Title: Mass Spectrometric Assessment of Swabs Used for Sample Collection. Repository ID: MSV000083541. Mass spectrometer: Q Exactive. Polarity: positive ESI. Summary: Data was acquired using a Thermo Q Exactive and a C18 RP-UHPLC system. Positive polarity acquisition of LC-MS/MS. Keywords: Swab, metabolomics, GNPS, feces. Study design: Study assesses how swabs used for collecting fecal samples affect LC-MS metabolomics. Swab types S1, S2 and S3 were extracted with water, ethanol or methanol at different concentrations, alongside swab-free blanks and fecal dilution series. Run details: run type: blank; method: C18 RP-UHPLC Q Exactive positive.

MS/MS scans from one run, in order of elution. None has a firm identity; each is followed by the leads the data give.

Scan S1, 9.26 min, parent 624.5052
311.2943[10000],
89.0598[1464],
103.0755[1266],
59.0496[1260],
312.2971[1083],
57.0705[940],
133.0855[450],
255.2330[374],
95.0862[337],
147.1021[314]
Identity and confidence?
[M+NH4]+ of C33H66O9; a weak lead is CCCCCCCCCCCCCCCCCC(=O)OCCOCCOCCOCCOCCOCCOCCOC or something close to it. Confidence 0.69.
Peak formulas, by exact mass: 57.0705 C4H9+ | 59.0496 C3H7O+ | 103.0755 C5H11O2+ | 311.2943 C20H39O2+
Candidates for C33H66O9 [M+NH4]+, with the chance of each: 0.69 CCCCCCCCCCCCCCCCCC(=O)OCCOCCOCCOCCOCCOCCOCCOC | 0.31 other

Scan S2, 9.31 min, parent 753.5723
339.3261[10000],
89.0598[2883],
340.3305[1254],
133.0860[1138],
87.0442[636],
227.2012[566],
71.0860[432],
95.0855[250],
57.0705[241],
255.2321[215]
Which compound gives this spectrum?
Tentative composition C40H81O12+. Confidence 0.66.
Peak formulas, by exact mass: 71.0860 C5H11+ | 87.0442 C4H7O2+ | 89.0598 C4H9O2+ | 227.2012 C14H27O2+ | 339.3261 C22H43O2+
Candidates for C40H80O12 [M+H]+, with the chance of each: 0.20 CCCCCCCCCCCCCCCCCCCC(=O)OCCOCCOCCOCCOCCOCCOCCOCCOCCOCCO (in silico) | 0.80 other

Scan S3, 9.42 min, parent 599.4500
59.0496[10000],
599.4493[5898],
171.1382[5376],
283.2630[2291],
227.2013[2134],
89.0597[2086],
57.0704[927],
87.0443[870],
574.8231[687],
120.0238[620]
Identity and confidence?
Tentative composition C32H64NaO8+. This ion alone may not settle the call. Confidence 0.70.
Peak formulas, by exact mass: 57.0704 C4H9+ | 59.0496 C3H7O+ | 87.0443 C4H7O2+ | 171.1382 C10H19O2+ | 227.2013 C14H27O2+ | 283.2630 C18H35O2+ | 599.4493 C32H64NaO8+ (precursor)

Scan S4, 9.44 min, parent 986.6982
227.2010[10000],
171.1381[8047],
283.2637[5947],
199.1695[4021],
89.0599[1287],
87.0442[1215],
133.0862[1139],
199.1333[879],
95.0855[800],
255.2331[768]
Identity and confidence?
Fragments with one fitting formula: 95.0855 C7H11+, 89.0599 C4H9O2+, 87.0442 C4H7O2+. Formula: undetermined. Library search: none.

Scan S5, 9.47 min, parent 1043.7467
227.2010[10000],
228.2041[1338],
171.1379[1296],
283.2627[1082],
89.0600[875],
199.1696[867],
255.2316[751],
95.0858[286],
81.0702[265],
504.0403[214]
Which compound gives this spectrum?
Tentative composition C54H107O18+. This ion alone may not settle the call. Confidence 0.73.
Peak formulas, by exact mass: 89.0600 C4H9O2+ | 171.1379 C10H19O2+ | 199.1696 C12H23O2+ | 227.2010 C14H27O2+ | 255.2316 C16H31O2+ | 283.2627 C18H35O2+
